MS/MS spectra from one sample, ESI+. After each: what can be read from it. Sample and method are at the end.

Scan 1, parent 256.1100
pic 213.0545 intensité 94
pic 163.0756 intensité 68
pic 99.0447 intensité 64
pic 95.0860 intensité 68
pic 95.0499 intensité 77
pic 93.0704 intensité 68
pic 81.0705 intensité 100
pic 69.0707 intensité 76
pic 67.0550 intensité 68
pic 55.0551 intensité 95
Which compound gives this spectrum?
Likely formula C13H18ClNO2 ([M+H]+, ion C13H19ClNO2+). This scan alone may not settle the call. (p = 0.71). Elutes at 4.6 min.

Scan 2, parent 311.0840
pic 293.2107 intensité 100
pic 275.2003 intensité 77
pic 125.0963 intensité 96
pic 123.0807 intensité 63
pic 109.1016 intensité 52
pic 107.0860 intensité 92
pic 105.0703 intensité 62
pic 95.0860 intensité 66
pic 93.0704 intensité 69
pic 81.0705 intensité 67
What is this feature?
Ion formula probably C12H15N4O4S+. This scan alone may not settle the call. (p = 0.60). Elutes at 4.6 min.

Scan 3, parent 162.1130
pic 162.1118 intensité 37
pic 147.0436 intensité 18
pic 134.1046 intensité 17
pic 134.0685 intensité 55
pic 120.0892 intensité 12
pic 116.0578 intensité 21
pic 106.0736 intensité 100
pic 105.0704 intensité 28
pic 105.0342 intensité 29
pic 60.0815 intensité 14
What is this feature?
Composition C7H16NO3+; not identified further. This scan alone may not settle the call. Some main peaks are unassigned, so the spectrum may be mixed. Elutes at 4.6 min.

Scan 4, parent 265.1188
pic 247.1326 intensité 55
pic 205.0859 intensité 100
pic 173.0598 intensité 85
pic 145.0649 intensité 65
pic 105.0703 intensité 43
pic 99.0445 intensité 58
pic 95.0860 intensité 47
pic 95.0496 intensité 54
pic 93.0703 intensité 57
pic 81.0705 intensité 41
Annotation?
Ion formula probably C13H17N2O4+. (p = 0.60). Elutes at 4.6 min.

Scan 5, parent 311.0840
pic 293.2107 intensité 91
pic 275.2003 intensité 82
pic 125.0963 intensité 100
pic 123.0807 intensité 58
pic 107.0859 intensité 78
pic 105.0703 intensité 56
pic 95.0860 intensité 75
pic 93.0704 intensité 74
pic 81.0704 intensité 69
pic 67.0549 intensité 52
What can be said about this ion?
[M+H]+ of C12H14N4O4S; a weak lead is Sulfadimethoxine, COc1cc(NS(=O)(=O)c2ccc(N)cc2)nc(OC)n1 or something close to it. This scan alone may not settle the call. (p = 0.59). Elutes at 4.6 min.
Chance of each structure for C12H14N4O4S [M+H]+: 0.20 Sulfadimethoxine, COc1cc(NS(=O)(=O)c2ccc(N)cc2)nc(OC)n1 | 0.06 Sulfadoxine, COc1ncnc(NS(=O)(=O)c2ccc(N)cc2)c1OC | 0.74 something else

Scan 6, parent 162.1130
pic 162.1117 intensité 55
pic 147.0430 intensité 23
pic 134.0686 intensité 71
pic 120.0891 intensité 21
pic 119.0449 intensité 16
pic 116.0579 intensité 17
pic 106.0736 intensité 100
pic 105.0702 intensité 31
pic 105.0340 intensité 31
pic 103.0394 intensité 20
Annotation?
Composition C7H16NO3+; not identified further. This scan alone may not settle the call. Some main peaks are unassigned, so the spectrum may be mixed. Elutes at 4.6 min.

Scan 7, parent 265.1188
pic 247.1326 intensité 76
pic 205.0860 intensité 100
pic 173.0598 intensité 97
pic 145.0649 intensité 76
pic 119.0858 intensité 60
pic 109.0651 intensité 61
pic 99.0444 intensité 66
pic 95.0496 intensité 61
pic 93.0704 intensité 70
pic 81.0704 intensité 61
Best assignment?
Peaks explained: 205.0860 C12H13O3+, 173.0598 C11H9O2+, 145.0649 C10H9O+, 93.0704 C7H9+. Ion formula probably C13H17N2O4+. (p = 0.60). Elutes at 4.6 min.

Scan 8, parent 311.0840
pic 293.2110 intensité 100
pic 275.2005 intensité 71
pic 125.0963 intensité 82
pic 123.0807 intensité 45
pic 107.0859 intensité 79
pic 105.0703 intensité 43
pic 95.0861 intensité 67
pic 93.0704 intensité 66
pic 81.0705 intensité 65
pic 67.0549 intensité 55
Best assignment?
Ion formula probably C12H15N4O4S+. This scan alone may not settle the call. (p = 0.61). Elutes at 4.6 min.

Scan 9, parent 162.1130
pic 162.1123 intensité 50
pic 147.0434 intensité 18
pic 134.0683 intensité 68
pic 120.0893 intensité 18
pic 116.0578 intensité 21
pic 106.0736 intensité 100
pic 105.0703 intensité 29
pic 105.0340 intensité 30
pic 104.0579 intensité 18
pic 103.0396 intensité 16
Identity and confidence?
Composition C7H16NO3+; not identified further. This scan alone may not settle the call. Some main peaks are unassigned, so the spectrum may be mixed. Elutes at 4.6 min.

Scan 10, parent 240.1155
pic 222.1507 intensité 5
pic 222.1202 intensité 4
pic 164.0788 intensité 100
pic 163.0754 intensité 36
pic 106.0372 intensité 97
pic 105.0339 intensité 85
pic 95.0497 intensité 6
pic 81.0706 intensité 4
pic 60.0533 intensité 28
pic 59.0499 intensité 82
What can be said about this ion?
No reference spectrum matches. No confident formula. Fragments with one fitting formula: 95.0497 C6H7O+, 59.0499 C3H7O+. Elutes at 4.6 min.

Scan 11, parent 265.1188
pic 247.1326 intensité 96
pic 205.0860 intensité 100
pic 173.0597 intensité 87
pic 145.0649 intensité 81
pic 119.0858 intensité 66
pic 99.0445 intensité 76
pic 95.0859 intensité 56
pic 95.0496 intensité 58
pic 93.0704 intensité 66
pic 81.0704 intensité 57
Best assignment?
Ion formula probably C13H17N2O4+. (p = 0.60). Elutes at 4.6 min.

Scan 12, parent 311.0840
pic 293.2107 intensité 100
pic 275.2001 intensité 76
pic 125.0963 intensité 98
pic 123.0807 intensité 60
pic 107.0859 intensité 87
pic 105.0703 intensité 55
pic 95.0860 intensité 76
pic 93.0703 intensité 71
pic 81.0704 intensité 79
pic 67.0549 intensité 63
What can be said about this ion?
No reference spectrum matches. No confident formula. Fragments with one fitting formula: 107.0859 C8H11+, 95.0860 C7H11+, 81.0704 C6H9+. Elutes at 4.6 min.

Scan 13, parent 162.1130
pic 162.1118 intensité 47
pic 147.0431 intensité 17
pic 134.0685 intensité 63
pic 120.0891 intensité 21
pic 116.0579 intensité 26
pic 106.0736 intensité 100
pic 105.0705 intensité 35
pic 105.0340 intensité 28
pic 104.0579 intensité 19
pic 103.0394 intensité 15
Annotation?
Composition C7H16NO3+; not identified further. This scan alone may not settle the call. Some main peaks are unassigned, so the spectrum may be mixed. Elutes at 4.6 min.

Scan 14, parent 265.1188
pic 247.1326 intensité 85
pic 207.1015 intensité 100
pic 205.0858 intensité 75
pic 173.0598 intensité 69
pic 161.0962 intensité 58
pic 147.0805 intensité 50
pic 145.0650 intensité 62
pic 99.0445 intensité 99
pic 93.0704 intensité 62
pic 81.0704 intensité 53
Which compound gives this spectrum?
Likely Phenylacetylglutamine, NC(=O)CCC(NC(=O)Cc1ccccc1)C(=O)O (C13H16N2O4, [M+H]+). This scan alone may not settle the call. (p = 0.75). Elutes at 4.6 min.
Chance of each structure for C13H16N2O4 [M+H]+: 0.75 Phenylacetylglutamine, NC(=O)CCC(NC(=O)Cc1ccccc1)C(=O)O | 0.03 2-amino-5-oxo-5-[(2-phenylacetyl)amino]pentanoic acid, NC(CCC(=O)NC(=O)Cc1ccccc1)C(=O)O | 0.22 something else

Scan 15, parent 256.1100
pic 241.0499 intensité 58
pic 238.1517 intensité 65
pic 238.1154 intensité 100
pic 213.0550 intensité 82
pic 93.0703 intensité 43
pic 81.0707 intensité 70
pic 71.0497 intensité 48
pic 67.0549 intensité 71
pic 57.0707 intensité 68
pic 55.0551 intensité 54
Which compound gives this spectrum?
Likely formula C13H18ClNO2 ([M+H]+, ion C13H19ClNO2+). This scan alone may not settle the call. (p = 0.73). Elutes at 4.6 min.

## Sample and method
Source given for the study: chemicals
MS platform: Q Exactive Plus
Material: hydroxybupropion
Time: 10080 min
Dose: 0.00005 uM
Setting: Metal surface
Dataset: Swabbing Project Massive Documents data
Tags: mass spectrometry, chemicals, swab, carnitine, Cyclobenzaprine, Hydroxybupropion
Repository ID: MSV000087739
